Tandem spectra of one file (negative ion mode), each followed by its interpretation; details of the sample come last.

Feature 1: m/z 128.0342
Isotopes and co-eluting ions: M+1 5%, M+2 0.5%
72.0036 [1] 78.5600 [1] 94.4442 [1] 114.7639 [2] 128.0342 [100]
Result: Ion formula C5H6NO3-; adduct and structure open. A better scan would help confirm this. RT = 5.6 min Collision energy 30.

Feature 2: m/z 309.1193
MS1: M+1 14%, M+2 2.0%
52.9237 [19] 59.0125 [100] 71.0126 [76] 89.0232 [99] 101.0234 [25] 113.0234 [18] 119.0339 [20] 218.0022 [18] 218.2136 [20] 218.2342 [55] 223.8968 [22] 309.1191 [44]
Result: Tentative composition C12H21O9-. A better scan would help confirm this. RT = 5.6 min Collision energy 30.
Peak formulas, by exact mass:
- 309.1191 = precursor
- 119.0339 = C4H7O4-
- 113.0234 = C5H5O3-
- 101.0234 = C4H5O3-
- 89.0232 = C3H5O3-
- 71.0126 = C3H3O2-
- 59.0125 = C2H3O2-
Structure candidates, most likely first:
- CC1OC(OC2C(O)C(O)OC(CO)C2O)C(O)CC1O as [M-H]- 0.22
- CC1OC(OC2CC(O)C(CO)OC2O)C(O)C(O)C1O as [M-H]- 0.06
- CC(=CCOC1OC(CO)C(O)C(O)C1O)CO as [M+HCOO]- 0.06
- none of these 0.66

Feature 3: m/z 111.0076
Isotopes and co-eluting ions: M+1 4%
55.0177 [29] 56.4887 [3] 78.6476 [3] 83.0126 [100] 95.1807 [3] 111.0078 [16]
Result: Likely formula C5H4O3 ([M-H]-, ion C5H3O3-). A better scan would help confirm this. RT = 5.6 min Collision energy 30.
Peak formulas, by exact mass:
- 111.0078 = precursor
- 83.0126 = C4H3O2- loss of CO
- 55.0177 = C3H3O- loss of C2O2

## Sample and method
Species: Arabidopsis thaliana
Acquired on: Thermo Q Exactive HF hybrid Orbitrap
Preparation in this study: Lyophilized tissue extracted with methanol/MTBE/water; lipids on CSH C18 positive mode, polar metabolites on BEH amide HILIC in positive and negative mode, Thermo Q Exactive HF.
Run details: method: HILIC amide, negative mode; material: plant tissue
Project: Arabidopsis Nit1 knockout metabolomics
